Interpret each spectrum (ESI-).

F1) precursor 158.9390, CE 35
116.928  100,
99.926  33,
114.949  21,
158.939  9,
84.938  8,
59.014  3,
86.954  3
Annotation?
Reads as inorganic or metal-containing ion. (p = 0.80). Eluted at 198 s.

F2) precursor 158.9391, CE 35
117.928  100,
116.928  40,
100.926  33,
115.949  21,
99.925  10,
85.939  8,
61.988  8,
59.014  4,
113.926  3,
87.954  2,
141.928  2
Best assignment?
Reads as inorganic or metal-containing ion. (p = 0.80). Eluted at 199 s.

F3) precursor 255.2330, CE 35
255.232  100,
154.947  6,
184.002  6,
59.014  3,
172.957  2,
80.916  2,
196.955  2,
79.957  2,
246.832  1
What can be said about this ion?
C16H31O2-; most likely C16H32O2 as [M-H]-. No structure assigned. Eluted at 199 s.

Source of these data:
Source: Homo sapiens
MS platform: Thermo Orbitrap Fusion Lumos Tribrid
Clinical group: leukemia
Method: HILIC negative mode
Material: pre-infusion CD19 CAR-T cells
This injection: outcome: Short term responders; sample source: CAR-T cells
Title: Immunometabolic determinants of long-term response in preinfusion CAR-T cells of the leukemia patients receiving CD19 CAR T cell therapy
